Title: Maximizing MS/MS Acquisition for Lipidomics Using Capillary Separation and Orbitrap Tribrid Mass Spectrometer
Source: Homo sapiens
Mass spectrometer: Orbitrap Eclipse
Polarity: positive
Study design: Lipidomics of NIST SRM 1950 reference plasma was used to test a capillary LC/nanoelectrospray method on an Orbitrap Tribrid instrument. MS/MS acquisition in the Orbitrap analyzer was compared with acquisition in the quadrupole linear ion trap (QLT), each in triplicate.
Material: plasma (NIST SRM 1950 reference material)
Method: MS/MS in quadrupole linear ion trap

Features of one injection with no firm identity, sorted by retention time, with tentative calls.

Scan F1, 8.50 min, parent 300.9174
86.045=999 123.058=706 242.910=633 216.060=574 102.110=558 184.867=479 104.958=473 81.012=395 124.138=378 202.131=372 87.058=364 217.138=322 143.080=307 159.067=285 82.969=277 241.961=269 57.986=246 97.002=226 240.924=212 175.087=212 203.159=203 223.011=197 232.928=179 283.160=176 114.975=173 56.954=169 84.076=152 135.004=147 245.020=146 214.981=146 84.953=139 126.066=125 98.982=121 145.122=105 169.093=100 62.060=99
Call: Unassigned.

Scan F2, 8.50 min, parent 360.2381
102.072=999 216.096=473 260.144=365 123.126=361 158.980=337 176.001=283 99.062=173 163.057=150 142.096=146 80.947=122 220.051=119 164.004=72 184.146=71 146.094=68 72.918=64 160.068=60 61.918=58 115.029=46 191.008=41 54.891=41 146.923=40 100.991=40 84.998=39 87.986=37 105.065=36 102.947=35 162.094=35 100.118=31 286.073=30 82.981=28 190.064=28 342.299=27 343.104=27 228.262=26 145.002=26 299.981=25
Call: Ion formula probably C18H34NO6+. Much of the strong signal is not assigned to this ion.

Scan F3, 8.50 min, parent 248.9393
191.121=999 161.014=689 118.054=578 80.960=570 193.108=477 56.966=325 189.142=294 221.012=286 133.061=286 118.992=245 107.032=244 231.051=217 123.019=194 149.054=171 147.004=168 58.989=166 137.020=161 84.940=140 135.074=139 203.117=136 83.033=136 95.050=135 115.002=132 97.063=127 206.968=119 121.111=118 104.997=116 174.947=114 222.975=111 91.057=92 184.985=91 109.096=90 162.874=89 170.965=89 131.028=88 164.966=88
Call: No annotation.

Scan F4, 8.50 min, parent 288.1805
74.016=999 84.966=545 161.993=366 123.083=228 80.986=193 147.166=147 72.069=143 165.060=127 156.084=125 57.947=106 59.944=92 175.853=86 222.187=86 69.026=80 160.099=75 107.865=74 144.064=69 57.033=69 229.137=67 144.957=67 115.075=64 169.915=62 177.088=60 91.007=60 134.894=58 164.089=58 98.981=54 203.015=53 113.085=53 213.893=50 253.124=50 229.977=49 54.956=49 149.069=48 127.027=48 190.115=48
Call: Unassigned.

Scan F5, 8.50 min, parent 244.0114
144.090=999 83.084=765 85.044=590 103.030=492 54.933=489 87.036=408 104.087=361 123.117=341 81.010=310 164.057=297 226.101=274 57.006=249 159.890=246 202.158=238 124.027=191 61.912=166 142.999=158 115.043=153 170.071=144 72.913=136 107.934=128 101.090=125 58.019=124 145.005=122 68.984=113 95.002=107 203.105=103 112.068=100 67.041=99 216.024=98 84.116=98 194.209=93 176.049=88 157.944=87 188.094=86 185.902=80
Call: Not annotated.

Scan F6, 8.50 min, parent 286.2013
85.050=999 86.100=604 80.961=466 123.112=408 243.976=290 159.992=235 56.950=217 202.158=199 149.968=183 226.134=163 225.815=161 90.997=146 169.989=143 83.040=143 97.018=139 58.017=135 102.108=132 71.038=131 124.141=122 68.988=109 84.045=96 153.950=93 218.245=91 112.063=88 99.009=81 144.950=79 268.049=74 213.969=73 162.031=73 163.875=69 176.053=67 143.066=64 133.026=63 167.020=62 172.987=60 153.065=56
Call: Ion formula probably C15H28NO4+. Much of the strong signal is not assigned to this ion.

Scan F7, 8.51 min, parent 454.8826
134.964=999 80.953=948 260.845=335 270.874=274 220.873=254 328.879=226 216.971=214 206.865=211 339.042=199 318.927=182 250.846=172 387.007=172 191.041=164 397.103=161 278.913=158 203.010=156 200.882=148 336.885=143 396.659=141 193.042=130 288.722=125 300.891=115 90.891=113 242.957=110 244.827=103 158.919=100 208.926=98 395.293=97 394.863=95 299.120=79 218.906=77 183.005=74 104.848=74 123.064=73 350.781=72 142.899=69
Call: Likely inorganic or metal-containing ion.

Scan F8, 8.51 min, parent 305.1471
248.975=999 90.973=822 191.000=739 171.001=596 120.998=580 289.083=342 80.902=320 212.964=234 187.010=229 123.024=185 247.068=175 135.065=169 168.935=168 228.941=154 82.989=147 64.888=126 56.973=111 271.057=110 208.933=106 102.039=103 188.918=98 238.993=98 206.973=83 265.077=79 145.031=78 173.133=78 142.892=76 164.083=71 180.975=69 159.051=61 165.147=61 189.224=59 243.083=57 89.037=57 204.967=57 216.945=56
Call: Composition C14H22N2NaO4+; not identified further. This scan alone may not settle the call. Much of the strong signal is not assigned to this ion.
